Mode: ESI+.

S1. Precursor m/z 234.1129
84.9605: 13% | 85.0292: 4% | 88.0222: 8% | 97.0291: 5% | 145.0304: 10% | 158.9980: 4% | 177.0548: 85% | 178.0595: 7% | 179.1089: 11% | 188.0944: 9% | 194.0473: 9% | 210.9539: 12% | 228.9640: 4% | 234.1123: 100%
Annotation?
Ion formula probably C13H16NO3+. Estimated probability 0.65. Eluted at 70 s.
Annotated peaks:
  85.0292 C4H5O2+ (loss of C9H11NO)
  97.0291 C5H5O2+ (loss of C8H11NO)
  177.0548 C10H9O3+ (loss of C3H7N)
  234.1123 precursor

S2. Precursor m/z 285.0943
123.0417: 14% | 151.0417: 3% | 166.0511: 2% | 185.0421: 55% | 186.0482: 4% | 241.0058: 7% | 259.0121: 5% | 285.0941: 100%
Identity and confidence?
C11H18NaO7+; most likely C11H18O7 as [M+Na]+. No structure assigned. This scan alone may not settle the call. Estimated probability 0.81. Eluted at 71 s.
Annotated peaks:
  123.0417 C5H8NaO2+ (loss of C6H10O5)
  185.0421 C6H10NaO5+ (loss of C5H8O2)
  285.0941 precursor

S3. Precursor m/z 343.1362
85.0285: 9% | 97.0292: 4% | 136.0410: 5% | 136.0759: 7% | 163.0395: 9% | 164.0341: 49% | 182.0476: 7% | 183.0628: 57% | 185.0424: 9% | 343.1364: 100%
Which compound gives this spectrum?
Ion formula probably C14H24NaO8+. Estimated probability 0.59. Eluted at 70 s.
Annotated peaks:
  85.0285 C4H5O2+
  97.0292 C5H5O2+
  163.0395 C9H7O3+ (loss of C5H17NaO5)
  183.0628 C7H12NaO4+ (loss of C7H12O4)
  185.0424 C6H10NaO5+ (loss of C8H14O3)
  343.1364 precursor

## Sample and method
Source: Zea mays
Acquired on: Q-Exactive
Preparation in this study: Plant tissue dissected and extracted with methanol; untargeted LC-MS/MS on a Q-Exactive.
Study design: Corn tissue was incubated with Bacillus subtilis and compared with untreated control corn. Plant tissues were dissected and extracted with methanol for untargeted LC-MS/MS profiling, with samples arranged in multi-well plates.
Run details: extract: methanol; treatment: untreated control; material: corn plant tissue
Project: Corn-Bacillus Interaction V
